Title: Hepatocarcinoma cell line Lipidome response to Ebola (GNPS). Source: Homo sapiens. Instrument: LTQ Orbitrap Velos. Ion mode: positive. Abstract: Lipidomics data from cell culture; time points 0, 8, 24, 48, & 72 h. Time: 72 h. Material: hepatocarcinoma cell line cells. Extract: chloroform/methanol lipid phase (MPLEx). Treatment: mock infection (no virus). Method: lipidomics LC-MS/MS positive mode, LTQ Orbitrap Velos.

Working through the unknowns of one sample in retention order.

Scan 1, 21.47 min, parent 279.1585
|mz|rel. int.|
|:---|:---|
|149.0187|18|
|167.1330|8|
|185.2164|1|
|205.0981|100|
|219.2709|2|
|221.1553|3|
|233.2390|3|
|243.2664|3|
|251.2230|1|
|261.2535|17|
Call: Ion formula C16H23O4+; adduct and structure open. This scan alone may not settle the call. Much of the strong signal is not assigned to this ion.

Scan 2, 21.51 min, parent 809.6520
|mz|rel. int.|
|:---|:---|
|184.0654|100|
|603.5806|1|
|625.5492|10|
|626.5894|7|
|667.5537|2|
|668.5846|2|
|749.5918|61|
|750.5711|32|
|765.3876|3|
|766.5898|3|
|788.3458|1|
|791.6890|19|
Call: Tentative composition C47H90N2O6P+. This scan alone may not settle the call.

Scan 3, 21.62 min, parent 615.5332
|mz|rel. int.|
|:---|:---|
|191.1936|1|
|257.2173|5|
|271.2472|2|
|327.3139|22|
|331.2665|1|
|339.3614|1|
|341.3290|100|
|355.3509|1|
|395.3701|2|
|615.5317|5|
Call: Tentative composition C40H71O4+. This scan alone may not settle the call. Much of the strong signal is not assigned to this ion.

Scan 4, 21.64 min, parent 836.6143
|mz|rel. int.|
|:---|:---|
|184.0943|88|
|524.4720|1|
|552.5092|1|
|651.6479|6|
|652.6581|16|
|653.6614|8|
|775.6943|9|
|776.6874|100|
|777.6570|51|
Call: Tentative composition C48H87NO8P+. This scan alone may not settle the call. Much of the strong signal is not assigned to this ion.

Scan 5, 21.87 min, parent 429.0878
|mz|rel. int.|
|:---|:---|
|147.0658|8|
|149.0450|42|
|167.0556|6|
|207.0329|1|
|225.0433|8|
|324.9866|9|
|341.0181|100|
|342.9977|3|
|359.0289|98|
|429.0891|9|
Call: Reads as siloxane background ion. Confidence 0.95.

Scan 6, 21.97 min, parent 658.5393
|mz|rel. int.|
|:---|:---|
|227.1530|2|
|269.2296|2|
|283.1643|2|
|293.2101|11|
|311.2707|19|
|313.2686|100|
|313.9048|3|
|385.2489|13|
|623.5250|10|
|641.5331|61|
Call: Ion formula C41H72NO5+; adduct and structure open. This scan alone may not settle the call. Much of the strong signal is not assigned to this ion.

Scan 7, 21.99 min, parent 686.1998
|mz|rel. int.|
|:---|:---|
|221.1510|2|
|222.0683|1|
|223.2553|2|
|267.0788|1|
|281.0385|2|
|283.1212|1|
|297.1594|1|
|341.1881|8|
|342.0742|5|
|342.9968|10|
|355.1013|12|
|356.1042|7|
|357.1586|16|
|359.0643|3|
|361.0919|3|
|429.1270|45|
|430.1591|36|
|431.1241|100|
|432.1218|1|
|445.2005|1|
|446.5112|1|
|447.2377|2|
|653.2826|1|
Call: Reads as siloxane background ion. This scan alone may not settle the call. Confidence 0.93.

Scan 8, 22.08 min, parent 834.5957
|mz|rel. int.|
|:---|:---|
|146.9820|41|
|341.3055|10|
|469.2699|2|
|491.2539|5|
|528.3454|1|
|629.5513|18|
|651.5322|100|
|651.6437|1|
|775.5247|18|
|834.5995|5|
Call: Neutral losses: C3H9N to 775.5247. Tentative composition C46H86NNaO8P+. Class: Glycerophospholipids. Confidence 0.59.

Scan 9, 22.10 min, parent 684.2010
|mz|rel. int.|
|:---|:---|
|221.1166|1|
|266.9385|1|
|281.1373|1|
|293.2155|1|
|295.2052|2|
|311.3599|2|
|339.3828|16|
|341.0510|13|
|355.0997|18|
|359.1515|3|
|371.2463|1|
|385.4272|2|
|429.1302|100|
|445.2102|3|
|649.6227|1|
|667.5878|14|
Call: Reads as siloxane background ion. This scan alone may not settle the call. Confidence 0.93.

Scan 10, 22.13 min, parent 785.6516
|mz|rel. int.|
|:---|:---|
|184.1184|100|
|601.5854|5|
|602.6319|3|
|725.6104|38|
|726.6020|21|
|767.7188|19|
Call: Tentative composition C45H90N2O6P+. Much of the strong signal is not assigned to this ion.

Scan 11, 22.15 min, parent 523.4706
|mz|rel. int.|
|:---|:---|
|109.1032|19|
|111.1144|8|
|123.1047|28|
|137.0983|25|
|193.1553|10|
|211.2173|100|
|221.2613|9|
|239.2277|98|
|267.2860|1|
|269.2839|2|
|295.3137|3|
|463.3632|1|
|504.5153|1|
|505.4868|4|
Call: Ion formula C33H63O4+; adduct and structure open. This scan alone may not settle the call. Much of the strong signal is not assigned to this ion.

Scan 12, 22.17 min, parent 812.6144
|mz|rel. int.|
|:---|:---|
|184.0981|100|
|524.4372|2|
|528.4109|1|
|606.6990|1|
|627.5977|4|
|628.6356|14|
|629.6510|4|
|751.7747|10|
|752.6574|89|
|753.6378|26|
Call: Tentative composition C46H87NO8P+. This scan alone may not settle the call. Much of the strong signal is not assigned to this ion.

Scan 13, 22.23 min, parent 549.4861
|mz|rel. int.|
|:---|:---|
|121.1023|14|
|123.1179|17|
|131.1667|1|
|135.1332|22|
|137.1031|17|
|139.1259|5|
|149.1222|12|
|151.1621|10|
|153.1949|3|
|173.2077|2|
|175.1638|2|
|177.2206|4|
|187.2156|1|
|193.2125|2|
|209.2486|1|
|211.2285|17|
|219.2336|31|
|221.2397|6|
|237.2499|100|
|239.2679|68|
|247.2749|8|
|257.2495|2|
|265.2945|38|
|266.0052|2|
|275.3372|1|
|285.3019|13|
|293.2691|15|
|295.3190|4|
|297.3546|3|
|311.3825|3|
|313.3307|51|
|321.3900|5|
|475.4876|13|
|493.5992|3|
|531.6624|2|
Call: Neutral losses: C2H2O3 to 475.4876. Tentative composition C35H65O4+. This scan alone may not settle the call.

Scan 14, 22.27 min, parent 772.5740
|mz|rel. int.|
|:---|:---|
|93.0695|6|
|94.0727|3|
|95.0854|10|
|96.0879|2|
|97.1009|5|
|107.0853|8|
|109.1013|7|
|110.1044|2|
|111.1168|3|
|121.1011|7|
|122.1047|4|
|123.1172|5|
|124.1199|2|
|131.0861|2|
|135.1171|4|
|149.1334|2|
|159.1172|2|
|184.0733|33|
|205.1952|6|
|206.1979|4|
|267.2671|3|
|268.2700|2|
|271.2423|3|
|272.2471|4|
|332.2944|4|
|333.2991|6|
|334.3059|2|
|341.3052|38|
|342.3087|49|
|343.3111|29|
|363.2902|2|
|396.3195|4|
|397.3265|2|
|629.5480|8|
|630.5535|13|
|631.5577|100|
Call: Neutral losses: C2H8NO4P to 631.5577. Small ions: 121.1011 C9H13+, 109.1013 C8H13+, 107.0853 C8H11+, 95.0854 C7H11+, 93.0695 C7H9+. No formula scored well. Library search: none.

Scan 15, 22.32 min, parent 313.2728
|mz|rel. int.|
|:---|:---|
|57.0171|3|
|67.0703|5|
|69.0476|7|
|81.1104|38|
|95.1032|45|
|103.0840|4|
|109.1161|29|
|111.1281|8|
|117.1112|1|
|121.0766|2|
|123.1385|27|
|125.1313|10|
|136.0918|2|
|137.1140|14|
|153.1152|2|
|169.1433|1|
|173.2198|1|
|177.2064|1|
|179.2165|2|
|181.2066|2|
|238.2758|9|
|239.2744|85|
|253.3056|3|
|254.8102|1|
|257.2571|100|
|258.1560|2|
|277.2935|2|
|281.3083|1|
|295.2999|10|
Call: Neutral losses: C2H2O3 to 239.2744. Tentative composition C19H37O3+. Much of the strong signal is not assigned to this ion.

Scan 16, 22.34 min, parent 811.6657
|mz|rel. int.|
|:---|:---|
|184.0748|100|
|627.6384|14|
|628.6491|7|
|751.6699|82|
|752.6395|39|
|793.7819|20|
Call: Likely formula C47H91N2O6P ([M+H]+, ion C47H92N2O6P+).
